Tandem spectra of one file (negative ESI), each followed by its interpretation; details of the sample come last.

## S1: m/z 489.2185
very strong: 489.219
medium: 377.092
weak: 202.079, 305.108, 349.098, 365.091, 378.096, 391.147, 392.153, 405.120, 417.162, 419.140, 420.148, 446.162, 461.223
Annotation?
Likely formula C32H30N2O3 ([M-H]-, ion C32H29N2O3-).

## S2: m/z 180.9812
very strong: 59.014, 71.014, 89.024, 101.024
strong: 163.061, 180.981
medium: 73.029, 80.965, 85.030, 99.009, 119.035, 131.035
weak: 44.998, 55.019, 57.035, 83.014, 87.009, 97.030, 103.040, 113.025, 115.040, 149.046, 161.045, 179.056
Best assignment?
Likely formula C4H6O6S ([M-H]-, ion C4H5O6S-). Estimated probability 0.86.
Annotated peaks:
59.014 C2H3O2-
71.014 C3H3O2-
73.029 C3H5O2-
80.965 HO3S-
83.014 C4H3O2-
85.030 C4H5O2-
89.024 C3H5O3-
99.009 C4H3O3-
101.024 C4H5O3-
180.981 C4H5O6S- (precursor)
Ranked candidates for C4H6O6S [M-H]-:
4-oxo-4-sulfobutanoic acid, O=C(O)CCC(=O)S(=O)(=O)O, p=18%
2-oxo-4-sulfobutanoic acid, O=C(O)C(=O)CCS(=O)(=O)O (in silico), p=4%
none of these, p=78%

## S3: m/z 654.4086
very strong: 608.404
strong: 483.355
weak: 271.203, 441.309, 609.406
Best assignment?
Tentative composition C32H56N5O9-. Estimated probability 0.88.
Annotated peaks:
271.203 C14H27N2O3-
441.309 C22H41N4O5-
608.404 C31H54N5O7-

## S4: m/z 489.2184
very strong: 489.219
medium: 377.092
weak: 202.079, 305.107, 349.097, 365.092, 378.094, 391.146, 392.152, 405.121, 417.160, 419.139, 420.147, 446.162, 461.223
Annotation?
Likely formula C32H30N2O3 ([M-H]-, ion C32H29N2O3-).

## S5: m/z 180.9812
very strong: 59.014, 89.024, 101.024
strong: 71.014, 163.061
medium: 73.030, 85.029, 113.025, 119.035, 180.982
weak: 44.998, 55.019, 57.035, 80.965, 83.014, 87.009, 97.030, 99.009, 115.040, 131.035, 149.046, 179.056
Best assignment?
Likely formula C4H6O6S ([M-H]-, ion C4H5O6S-). Estimated probability 0.86.
Annotated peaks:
44.998 CHO2-
55.019 C3H3O-
59.014 C2H3O2-
71.014 C3H3O2-
73.030 C3H5O2-
80.965 HO3S-
83.014 C4H3O2-
85.029 C4H5O2-
87.009 C3H3O3-
89.024 C3H5O3-
99.009 C4H3O3-
101.024 C4H5O3-
180.982 C4H5O6S- (precursor)
Ranked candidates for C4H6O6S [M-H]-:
4-oxo-4-sulfobutanoic acid, O=C(O)CCC(=O)S(=O)(=O)O, p=18%
2-oxo-4-sulfobutanoic acid, O=C(O)C(=O)CCS(=O)(=O)O (in silico), p=4%
none of these, p=78%

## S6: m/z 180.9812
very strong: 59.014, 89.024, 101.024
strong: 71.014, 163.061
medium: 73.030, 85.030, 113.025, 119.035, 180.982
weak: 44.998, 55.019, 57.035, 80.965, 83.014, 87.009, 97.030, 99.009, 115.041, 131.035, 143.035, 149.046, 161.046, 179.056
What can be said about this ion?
Likely formula C4H6O6S ([M-H]-, ion C4H5O6S-). Estimated probability 0.86.
Annotated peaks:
59.014 C2H3O2-
71.014 C3H3O2-
73.030 C3H5O2-
80.965 HO3S-
85.030 C4H5O2-
89.024 C3H5O3-
99.009 C4H3O3-
101.024 C4H5O3-
180.982 C4H5O6S- (precursor)
Ranked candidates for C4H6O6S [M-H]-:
4-oxo-4-sulfobutanoic acid, O=C(O)CCC(=O)S(=O)(=O)O, p=18%
2-oxo-4-sulfobutanoic acid, O=C(O)C(=O)CCS(=O)(=O)O (in silico), p=4%
none of these, p=78%

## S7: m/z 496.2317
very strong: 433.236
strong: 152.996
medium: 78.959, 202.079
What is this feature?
Tentative composition C21H39NO10P-. A better scan would help confirm this.

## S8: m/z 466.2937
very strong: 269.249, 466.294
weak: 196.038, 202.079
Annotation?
Probably LPE 17:0, C22H46NO7P, as [M-H]-. Estimated probability 0.81.
Annotated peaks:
196.038 C5H11NO5P-
269.249 C17H33O2-
466.294 C22H45NO7P- (precursor)

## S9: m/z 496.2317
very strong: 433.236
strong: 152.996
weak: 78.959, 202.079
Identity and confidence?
Tentative composition C21H39NO10P-. A better scan would help confirm this.

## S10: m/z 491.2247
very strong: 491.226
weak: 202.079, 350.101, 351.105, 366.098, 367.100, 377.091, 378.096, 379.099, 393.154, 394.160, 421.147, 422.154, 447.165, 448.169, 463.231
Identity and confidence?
Tentative composition C32H29N2O3-. The selected precursor is its M+2 isotope peak.

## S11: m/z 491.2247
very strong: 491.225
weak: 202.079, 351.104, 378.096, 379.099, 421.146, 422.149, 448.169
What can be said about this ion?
Tentative composition C32H29N2O3-. The selected precursor is its M+2 isotope peak.

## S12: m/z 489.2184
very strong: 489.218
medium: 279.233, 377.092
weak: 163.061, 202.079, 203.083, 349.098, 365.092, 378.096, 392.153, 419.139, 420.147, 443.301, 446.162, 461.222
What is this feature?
The ion is C32H29N2O3-. A better scan would help confirm this.

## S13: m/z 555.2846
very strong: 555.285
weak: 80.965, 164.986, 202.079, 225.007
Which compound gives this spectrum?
A weak lead: SQMG 16:0, C25H48O11S, [M-H]-. Estimated probability 0.51.
Annotated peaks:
80.965 HO3S-
164.986 C4H5O5S-
225.007 C6H9O7S-
555.285 C25H47O11S- (precursor)

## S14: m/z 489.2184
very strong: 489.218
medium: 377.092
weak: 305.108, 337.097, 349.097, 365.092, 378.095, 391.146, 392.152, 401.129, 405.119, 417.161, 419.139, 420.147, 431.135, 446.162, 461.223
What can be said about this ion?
Likely formula C32H30N2O3 ([M-H]-, ion C32H29N2O3-).

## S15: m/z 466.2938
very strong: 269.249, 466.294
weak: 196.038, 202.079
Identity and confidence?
Probably LPE 17:0, C22H46NO7P, as [M-H]-. Estimated probability 0.77.
Annotated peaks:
196.038 C5H11NO5P-
269.249 C17H33O2-
466.294 C22H45NO7P- (precursor)

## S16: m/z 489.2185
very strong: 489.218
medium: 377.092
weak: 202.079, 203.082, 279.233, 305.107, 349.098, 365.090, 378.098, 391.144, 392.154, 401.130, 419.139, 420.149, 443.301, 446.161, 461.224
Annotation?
The ion is C32H29N2O3-. A better scan would help confirm this.

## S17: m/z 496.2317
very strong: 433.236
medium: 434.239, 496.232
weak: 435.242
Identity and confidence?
Tentative composition C21H39NO10P-. A better scan would help confirm this.

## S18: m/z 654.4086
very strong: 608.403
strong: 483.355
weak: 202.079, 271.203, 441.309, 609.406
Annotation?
Tentative composition C32H56N5O9-. A better scan would help confirm this. Estimated probability 0.86.
Annotated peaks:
271.203 C14H27N2O3-
441.309 C22H41N4O5-
608.403 C31H54N5O7-

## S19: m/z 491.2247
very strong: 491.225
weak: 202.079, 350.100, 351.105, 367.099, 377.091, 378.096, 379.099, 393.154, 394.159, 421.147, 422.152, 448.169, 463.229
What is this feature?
Tentative composition C32H29N2O3-. The selected precursor is its M+2 isotope peak.
